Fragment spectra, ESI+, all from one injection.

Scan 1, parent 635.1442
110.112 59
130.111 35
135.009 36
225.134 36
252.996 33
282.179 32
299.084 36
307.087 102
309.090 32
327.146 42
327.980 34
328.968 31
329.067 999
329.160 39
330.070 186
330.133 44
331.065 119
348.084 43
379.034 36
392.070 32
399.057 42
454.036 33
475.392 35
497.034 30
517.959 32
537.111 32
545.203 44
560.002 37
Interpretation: Tentatively Cc1cc(C)nc(NS(=O)(=O)c2ccc(NC=O)cc2)n1 (C13H14N4O3S, [2M+Na]+). Class: Benzene and substituted derivatives. Another ion of the same compound would help confirm this. Confidence 0.66. tR 2.9 min.

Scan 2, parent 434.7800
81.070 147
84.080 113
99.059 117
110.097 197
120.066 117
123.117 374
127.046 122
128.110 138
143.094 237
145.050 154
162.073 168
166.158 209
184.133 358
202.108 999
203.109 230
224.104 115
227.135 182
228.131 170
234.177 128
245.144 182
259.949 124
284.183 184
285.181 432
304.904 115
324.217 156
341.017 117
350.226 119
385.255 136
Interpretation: Low-mass fragments fit 123.117 C9H15+, 110.097 C7H12N+, 84.080 C5H10N+, 81.070 C6H9+. tR 2.9 min.

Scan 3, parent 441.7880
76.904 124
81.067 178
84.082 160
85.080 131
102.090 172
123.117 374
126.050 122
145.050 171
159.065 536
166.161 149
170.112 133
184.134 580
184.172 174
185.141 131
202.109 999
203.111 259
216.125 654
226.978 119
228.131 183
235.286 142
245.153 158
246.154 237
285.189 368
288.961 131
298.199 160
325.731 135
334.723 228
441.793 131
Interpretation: Low-mass fragments fit 166.161 C11H20N+, 84.082 C5H10N+. Possible markers: 84.082 (lysine or pipecolate immonium). tR 3.1 min.

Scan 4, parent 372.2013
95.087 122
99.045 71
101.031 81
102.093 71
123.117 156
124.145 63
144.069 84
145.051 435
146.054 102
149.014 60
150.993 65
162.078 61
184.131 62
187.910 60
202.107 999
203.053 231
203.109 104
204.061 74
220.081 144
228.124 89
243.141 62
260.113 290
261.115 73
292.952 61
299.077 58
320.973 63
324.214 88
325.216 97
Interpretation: Low-mass fragments fit 102.093 C5H12NO+, 99.045 C5H7O2+, 95.087 C7H11+. tR 3.1 min.

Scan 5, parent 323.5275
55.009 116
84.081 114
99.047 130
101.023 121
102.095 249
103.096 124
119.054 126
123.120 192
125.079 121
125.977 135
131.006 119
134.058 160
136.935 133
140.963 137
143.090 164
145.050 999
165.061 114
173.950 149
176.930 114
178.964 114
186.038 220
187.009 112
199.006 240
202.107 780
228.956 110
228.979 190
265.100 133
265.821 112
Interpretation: Low-mass fragments fit 84.081 C5H10N+. tR 3.1 min.

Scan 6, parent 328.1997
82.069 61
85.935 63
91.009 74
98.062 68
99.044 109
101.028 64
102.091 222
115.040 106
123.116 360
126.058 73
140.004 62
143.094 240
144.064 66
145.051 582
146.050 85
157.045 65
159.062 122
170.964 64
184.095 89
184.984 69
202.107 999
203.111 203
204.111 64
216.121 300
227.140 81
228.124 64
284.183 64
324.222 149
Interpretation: No annotation. tR 3.3 min.

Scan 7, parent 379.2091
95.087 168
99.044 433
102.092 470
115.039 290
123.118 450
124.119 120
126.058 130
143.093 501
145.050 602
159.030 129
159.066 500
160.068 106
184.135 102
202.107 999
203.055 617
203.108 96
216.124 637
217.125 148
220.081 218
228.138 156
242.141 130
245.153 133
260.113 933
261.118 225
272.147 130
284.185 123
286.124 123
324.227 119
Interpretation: Low-mass fragments fit 123.118 C9H15+, 95.087 C7H11+. Formula candidates: C16H31N2O8+ (score 0.20, explains 90%). tR 3.4 min.

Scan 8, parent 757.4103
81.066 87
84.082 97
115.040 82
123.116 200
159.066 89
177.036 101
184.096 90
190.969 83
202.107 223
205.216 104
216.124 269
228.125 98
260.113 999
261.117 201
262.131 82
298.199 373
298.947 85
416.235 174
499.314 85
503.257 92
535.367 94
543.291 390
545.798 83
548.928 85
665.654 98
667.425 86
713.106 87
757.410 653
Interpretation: Low-mass fragments fit 84.082 C5H10N+. tR 3.4 min.

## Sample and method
Mass spectrometer: maXis
Method: RPLC positive mode, maXis impact HD
Run type: blank
Dataset: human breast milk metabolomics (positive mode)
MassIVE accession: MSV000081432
